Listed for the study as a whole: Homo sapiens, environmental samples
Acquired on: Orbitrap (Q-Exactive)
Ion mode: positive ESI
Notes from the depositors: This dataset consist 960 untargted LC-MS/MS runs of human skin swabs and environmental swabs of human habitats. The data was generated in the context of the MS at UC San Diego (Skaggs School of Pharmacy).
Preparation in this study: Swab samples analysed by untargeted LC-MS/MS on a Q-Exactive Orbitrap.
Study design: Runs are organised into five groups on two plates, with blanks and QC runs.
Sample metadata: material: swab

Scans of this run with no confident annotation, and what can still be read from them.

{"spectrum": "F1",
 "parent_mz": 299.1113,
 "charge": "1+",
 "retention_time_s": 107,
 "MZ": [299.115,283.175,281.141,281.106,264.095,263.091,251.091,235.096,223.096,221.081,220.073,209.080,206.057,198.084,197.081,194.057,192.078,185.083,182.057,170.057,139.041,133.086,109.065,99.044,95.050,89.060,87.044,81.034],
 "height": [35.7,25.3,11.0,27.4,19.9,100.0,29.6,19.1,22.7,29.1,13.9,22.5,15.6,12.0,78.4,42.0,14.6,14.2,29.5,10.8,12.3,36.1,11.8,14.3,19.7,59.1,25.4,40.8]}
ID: Best ion formula, uncertain: C14H19O7+. This scan alone may not settle the call.
Fragment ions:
  299.115 C14H19O7+ precursor
  263.091 C14H15O5+
  251.091 C13H15O5+
  235.096 C13H15O4+
  223.096 C12H15O4+
  221.081 C12H13O4+
  220.073 C12H12O4+•
  209.080 C11H13O4+
  206.057 C11H10O4+•
  197.081 C10H13O4+
  194.057 C10H10O4+•
  192.078 C11H12O3+•
  182.057 C9H10O4+•
  170.057 C8H10O4+•
  133.086 C6H13O3+
  109.065 C7H9O+
  99.044 C5H7O2+
  95.050 C6H7O+
  89.060 C4H9O2+
  87.044 C4H7O2+
  81.034 C5H5O+

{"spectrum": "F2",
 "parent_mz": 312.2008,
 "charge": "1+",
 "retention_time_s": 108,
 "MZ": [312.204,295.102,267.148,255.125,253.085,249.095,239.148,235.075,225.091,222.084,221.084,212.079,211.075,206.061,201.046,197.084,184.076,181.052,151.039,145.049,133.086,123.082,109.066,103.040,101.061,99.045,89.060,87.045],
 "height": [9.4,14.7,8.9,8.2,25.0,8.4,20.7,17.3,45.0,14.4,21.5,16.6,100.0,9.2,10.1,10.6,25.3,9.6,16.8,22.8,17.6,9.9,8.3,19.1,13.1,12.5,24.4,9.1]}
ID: Composition C13H30NO7+; not identified further. This scan alone may not settle the call. Some main peaks are unassigned, so the spectrum may be mixed.

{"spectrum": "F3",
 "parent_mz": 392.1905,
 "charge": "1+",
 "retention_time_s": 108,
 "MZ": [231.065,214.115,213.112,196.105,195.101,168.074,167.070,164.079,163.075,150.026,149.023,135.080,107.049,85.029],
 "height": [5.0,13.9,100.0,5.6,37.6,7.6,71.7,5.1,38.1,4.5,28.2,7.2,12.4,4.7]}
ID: Tentatively Dihydrosyringin, COc1cc(CCCO)cc(OC)c1OC1OC(CO)C(O)C(O)C1O or a related isomer (C17H26O9, [M+NH4]+). Class: Organooxygen compounds.
Fragment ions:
  213.112 C11H17O4+
  195.101 C11H15O3+
  167.070 C9H11O3+
  163.075 C10H11O2+
  149.023 C8H5O3+
  107.049 C7H7O+
  85.029 C4H5O2+
Chance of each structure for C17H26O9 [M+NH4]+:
  Dihydrosyringin, COc1cc(CCCO)cc(OC)c1OC1OC(CO)C(O)C(O)C1O: 62%
  none of these: 38%

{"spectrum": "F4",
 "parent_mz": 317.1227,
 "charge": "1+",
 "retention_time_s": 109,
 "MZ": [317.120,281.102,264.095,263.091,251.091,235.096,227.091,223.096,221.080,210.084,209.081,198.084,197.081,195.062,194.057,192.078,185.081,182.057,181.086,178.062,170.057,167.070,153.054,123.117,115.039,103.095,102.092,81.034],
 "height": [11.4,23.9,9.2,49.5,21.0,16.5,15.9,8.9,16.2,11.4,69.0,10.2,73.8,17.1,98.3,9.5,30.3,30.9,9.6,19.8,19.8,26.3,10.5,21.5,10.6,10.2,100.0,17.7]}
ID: Likely formula C14H20O8 ([M+H]+, ion C14H21O8+).
Fragment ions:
  317.120 C14H21O8+ precursor
  281.102 C14H17O6+
  263.091 C14H15O5+
  251.091 C13H15O5+
  235.096 C13H15O4+
  227.091 C11H15O5+
  223.096 C12H15O4+
  221.080 C12H13O4+
  209.081 C11H13O4+
  197.081 C10H13O4+
  194.057 C10H10O4+•
  185.081 C9H13O4+
  182.057 C9H10O4+•
  181.086 C10H13O3+
  178.062 C10H10O3+•
  170.057 C8H10O4+•
  167.070 C9H11O3+
  153.054 C8H9O3+
  123.117 C9H15+
  115.039 C5H7O3+
  81.034 C5H5O+

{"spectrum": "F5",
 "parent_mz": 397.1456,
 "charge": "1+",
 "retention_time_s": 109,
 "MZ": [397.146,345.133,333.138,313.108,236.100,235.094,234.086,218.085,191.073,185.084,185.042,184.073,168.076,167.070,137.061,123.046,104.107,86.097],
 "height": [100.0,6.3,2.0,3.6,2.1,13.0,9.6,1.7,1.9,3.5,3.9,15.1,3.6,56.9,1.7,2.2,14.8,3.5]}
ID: Likely formula C17H26O9 ([M+Na]+, ion C17H26NaO9+).
Fragment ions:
  397.146 C17H26NaO9+ precursor
  235.094 C11H16NaO4+
  234.086 C11H15NaO4+•
  185.042 C6H10NaO5+
  184.073 C9H12O4+•
  167.070 C9H11O3+
Chance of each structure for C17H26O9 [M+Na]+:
  Dihydrosyringin, COc1cc(CCCO)cc(OC)c1OC1OC(CO)C(O)C(O)C1O: 25%
  none of these: 75%

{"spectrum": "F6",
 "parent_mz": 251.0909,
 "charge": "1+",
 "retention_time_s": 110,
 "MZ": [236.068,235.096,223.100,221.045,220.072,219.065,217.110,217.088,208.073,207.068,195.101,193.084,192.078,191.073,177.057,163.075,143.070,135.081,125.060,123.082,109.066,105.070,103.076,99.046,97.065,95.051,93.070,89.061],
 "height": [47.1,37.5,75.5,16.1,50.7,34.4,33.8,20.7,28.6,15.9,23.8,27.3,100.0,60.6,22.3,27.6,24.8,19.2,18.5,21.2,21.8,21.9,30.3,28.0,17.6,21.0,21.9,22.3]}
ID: Composition C13H15O5+; not identified further.

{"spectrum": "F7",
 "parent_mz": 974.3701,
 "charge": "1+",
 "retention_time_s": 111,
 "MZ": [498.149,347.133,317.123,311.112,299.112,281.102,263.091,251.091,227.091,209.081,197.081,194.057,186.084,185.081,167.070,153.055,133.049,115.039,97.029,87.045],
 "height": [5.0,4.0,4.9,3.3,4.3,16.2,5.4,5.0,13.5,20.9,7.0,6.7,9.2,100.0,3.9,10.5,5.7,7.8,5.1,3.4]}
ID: Best ion formula, uncertain: C40H64NO26+.
Fragment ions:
  498.149 C36H20NO2+
  317.123 C14H21O8+
  299.112 C14H19O7+
  281.102 C14H17O6+
  263.091 C14H15O5+
  251.091 C13H15O5+
  227.091 C11H15O5+
  209.081 C11H13O4+
  197.081 C10H13O4+
  185.081 C9H13O4+
  153.055 C8H9O3+
  133.049 C5H9O4+
  115.039 C5H7O3+
  97.029 C5H5O2+

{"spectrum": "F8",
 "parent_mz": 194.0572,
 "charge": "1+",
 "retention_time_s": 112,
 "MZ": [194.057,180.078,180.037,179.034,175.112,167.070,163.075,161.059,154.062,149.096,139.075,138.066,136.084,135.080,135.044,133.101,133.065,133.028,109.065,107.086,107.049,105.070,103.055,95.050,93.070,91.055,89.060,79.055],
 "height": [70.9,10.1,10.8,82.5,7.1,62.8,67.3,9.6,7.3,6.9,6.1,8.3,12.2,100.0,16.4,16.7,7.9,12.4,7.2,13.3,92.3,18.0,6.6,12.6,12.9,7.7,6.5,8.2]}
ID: Low-mass fragments fit 138.066 C6H8N3O+, 103.055 C8H7+, 95.050 C6H7O+, 91.055 C7H7+, 89.060 C4H9O2+, 79.055 C6H7+.

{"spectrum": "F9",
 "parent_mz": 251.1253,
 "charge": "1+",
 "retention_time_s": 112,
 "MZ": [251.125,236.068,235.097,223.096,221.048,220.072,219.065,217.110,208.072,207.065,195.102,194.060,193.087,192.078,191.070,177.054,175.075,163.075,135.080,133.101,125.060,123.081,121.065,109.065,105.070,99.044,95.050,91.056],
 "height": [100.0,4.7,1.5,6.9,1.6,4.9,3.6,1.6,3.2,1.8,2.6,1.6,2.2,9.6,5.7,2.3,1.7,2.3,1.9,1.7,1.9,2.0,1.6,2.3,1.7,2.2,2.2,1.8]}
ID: Likely formula C12H20O4 ([M+Na]+, ion C12H20NaO4+).

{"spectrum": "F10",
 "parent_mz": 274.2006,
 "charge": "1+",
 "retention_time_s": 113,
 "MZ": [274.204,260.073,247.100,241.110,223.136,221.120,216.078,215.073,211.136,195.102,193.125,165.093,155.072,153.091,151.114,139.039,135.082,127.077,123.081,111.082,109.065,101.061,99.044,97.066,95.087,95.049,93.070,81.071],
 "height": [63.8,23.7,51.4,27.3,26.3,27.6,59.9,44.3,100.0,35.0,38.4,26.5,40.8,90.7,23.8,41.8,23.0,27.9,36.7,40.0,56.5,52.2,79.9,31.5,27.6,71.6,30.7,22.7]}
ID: Best ion formula, uncertain: C14H28NO4+.

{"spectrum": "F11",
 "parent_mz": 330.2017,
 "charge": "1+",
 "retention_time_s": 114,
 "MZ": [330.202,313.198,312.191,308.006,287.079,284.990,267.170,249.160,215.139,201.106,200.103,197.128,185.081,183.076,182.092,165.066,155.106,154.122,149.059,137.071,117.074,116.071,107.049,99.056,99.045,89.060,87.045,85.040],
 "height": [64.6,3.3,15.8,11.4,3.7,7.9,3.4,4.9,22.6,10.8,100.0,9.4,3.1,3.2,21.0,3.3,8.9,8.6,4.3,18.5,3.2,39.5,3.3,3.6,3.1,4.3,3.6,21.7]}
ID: Best ion formula, uncertain: C15H28N3O5+. This scan alone may not settle the call.
Fragment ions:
  330.202 C15H28N3O5+ precursor
  312.191 C15H26N3O4+
  249.160 C14H21N2O2+
  215.139 C10H19N2O3+
  200.103 C8H14N3O3+
  197.128 C10H17N2O2+
  182.092 C8H12N3O2+
  155.106 C9H15O2+
  154.122 C9H16NO+
  149.059 C9H9O2+
  137.071 C7H9N2O+
  116.071 C5H10NO2+
  89.060 C4H9O2+
  85.040 C3H5N2O+

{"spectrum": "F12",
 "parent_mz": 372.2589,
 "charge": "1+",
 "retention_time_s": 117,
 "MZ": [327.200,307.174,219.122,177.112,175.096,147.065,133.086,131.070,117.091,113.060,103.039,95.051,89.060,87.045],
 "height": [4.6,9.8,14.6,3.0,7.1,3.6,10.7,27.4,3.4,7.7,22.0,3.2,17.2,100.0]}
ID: Likely formula C16H34O8 ([M+NH4]+, ion C16H38NO8+). This scan alone may not settle the call.
Fragment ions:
  327.200 C14H31O8+
  175.096 C8H15O4+
  133.086 C6H13O3+
  131.070 C6H11O3+
  113.060 C6H9O2+
  103.039 C4H7O3+
  89.060 C4H9O2+
  87.045 C4H7O2+
Chance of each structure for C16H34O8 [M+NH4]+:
  CCOCCOCCOCCOCCOCCOCCOCCO: 28%
  none of these: 72%

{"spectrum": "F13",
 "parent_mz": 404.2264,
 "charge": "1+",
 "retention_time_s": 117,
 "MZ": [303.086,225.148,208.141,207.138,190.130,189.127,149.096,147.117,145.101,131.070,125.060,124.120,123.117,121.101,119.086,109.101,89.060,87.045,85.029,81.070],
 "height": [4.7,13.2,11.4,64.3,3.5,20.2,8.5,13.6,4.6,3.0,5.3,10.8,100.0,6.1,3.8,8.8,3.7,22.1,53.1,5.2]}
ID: Tentatively CC(=O)C=C(O)C1=C(C)CC(OC2OC(CO)C(O)C(O)C2O)CC1(C)C or a related isomer (C19H30O8, [M+NH4]+). Class: Prenol lipids.
Fragment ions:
  225.148 C13H21O3+
  207.138 C13H19O2+
  189.127 C13H17O+
  149.096 C10H13O+
  147.117 C11H15+
  145.101 C11H13+
  125.060 C7H9O2+
  123.117 C9H15+
  121.101 C9H13+
  109.101 C8H13+
  87.045 C4H7O2+
  85.029 C4H5O2+
  81.070 C6H9+
Chance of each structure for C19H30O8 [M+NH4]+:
  CC(=O)C=C(O)C1=C(C)CC(OC2OC(CO)C(O)C(O)C2O)CC1(C)C: 30%
  CC(=O)C=CC12OC1(C)CC(OC1OC(CO)C(O)C(O)C1O)CC2(C)C: 5%
  Citroside A, CC(=O)C=C=C1C(C)(C)CC(O)CC1(C)OC1OC(CO)C(O)C(O)C1O: 4%
  none of these: 61%

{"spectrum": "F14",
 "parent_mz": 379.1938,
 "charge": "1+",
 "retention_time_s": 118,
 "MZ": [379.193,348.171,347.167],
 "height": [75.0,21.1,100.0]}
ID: Best ion formula, uncertain: C22H24FN4O+.
Fragment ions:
  379.193 C22H24FN4O+ precursor
  347.167 C21H20FN4+

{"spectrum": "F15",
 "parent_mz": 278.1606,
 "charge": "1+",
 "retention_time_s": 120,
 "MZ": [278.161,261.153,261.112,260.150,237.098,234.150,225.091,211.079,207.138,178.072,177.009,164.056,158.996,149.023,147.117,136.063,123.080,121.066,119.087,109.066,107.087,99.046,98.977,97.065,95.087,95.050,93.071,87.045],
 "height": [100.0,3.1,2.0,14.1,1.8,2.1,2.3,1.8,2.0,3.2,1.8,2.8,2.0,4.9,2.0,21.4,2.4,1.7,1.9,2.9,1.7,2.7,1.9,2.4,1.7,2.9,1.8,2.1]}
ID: Precursor loses H2O to 260.150. Low-mass fragments fit 97.065 C6H9O+.

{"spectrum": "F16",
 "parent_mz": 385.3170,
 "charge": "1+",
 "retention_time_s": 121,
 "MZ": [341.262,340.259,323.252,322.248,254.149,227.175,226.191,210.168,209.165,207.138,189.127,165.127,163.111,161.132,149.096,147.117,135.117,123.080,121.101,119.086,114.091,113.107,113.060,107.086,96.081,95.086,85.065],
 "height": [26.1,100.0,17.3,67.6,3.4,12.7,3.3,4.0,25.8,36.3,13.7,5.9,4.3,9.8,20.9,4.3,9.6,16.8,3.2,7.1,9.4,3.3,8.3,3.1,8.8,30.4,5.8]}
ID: Candidate ion formulas, none certain: C20H41N4O3+ (89% of fragment height). Precursor loses C2H7N to 340.259. Low-mass fragments fit 161.132 C12H17+, 135.117 C10H15+, 119.086 C9H11+, 114.091 C6H12NO+, 113.060 C6H9O2+, 96.081 C6H10N+, 95.086 C7H11+, 85.065 C5H9O+.

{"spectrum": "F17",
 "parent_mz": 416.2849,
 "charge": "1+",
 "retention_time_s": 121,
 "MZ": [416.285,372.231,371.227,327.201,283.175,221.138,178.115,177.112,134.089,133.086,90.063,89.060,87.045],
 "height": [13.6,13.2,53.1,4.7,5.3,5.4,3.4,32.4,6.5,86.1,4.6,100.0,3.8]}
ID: Likely formula C18H38O9 ([M+NH4]+, ion C18H42NO9+). Class: Organooxygen compounds.
Fragment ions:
  416.285 C18H42NO9+ precursor
  371.227 C16H35O9+
  327.201 C14H31O8+
  283.175 C12H27O7+
  221.138 C10H21O5+
  177.112 C8H17O4+
  133.086 C6H13O3+
  89.060 C4H9O2+
Chance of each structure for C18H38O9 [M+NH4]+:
  3,6,9,12,15,18,21,24-octaoxahexacosan-1-ol, CCOCCOCCOCCOCCOCCOCCOCCOCCO: 41%
  none of these: 59%

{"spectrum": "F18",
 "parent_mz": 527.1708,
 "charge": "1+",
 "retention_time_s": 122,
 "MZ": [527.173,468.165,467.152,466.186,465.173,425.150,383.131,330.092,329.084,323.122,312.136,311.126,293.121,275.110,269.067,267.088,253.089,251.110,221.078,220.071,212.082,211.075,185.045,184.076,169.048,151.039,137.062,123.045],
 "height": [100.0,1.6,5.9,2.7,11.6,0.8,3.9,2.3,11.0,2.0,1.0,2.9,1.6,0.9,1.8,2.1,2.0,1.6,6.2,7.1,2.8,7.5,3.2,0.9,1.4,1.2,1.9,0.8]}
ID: Best ion formula, uncertain: C22H32NaO13+. This scan alone may not settle the call.
Fragment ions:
  527.173 C22H32NaO13+ precursor
  468.165 C22H28O11+•
  467.152 C20H28NaO11+
  465.173 C21H30NaO10+
  383.131 C16H24NaO9+
  329.084 C12H18NaO9+
  311.126 C17H20NaO4+
  293.121 C10H22NaO8+
  275.110 C10H20NaO7+
  269.067 C12H13O7+
  221.078 C10H14NaO4+
  220.071 C10H13NaO4+•
  212.082 C12H13NaO2+•
  211.075 C14H11O2+
  185.045 C8H9O5+
  151.039 C8H7O3+

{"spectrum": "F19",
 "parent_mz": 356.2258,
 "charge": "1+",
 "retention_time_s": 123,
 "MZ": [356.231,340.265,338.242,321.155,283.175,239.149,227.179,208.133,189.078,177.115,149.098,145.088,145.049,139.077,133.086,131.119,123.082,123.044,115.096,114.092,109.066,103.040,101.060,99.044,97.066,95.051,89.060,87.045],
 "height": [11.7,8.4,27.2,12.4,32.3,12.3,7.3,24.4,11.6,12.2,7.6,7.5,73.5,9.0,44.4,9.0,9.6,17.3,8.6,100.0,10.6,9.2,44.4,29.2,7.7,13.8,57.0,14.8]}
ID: Best ion formula, uncertain: C15H34NO8+. This scan alone may not settle the call.
Fragment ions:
  356.231 C15H34NO8+ precursor
  283.175 C12H27O7+
  239.149 C10H23O6+
  208.133 C12H18NO2+
  177.115 C11H15NO+•
  145.049 C6H9O4+
  133.086 C6H13O3+
  123.044 C7H7O2+
  101.060 C5H9O2+
  99.044 C5H7O2+
  89.060 C4H9O2+
